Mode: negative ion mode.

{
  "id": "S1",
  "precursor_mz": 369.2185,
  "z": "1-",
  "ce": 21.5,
  "peaks": [[56.8931,5],[123.9340,5],[232.9865,17],[233.1656,66,"C14H21N2O- loss of C8H8O2"],[253.8264,5],[262.8982,5],[283.0849,5],[295.1819,100,"C19H23N2O- loss of C3H6O2"],[313.0264,5]]
}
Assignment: Tentative composition C22H29N2O3-. This scan alone may not settle the call. Eluted at 1700 s.

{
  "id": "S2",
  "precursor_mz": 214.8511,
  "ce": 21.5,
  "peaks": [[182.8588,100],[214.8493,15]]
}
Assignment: Reads as inorganic or metal-containing ion. This scan alone may not settle the call. The spectrum may be mixed. Eluted at 1700 s.

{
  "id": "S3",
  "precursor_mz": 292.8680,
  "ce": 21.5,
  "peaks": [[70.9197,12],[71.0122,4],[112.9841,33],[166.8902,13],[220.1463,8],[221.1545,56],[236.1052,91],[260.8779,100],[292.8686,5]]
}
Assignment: Reads as inorganic or metal-containing ion. This scan alone may not settle the call. The spectrum may be mixed. Eluted at 1701 s.

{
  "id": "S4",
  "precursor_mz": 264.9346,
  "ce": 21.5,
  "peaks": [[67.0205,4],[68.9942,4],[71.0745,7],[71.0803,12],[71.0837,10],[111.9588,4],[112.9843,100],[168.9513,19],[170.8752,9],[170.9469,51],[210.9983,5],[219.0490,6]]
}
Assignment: Reads as inorganic or metal-containing ion. Eluted at 1701 s.

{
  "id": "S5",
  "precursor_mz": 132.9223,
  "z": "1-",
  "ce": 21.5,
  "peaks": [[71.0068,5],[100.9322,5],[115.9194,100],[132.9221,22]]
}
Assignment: Reads as inorganic or metal-containing ion. This scan alone may not settle the call. Eluted at 1701 s.

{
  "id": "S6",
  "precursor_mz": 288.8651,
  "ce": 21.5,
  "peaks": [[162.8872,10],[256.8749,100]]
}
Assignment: Reads as inorganic or metal-containing ion. This scan alone may not settle the call. Eluted at 1702 s.

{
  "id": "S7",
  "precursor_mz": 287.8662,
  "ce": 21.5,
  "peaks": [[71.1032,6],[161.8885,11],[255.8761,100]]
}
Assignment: Reads as inorganic or metal-containing ion. This scan alone may not settle the call. Eluted at 1702 s.

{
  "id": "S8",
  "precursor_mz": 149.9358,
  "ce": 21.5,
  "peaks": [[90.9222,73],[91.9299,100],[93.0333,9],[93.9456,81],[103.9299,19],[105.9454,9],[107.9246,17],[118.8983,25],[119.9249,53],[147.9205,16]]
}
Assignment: Reads as inorganic or metal-containing ion. Eluted at 1702 s.

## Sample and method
Species: Solanum lycopersicum
MS platform: Thermo Q Exactive Plus Orbitrap
Preparation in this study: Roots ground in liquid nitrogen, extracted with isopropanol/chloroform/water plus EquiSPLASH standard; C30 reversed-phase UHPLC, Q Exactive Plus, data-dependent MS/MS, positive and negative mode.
Strain: Moneymaker
Treatment: control (no waterlogging)
Method: C30 reversed phase, negative mode
Material: roots
Extract: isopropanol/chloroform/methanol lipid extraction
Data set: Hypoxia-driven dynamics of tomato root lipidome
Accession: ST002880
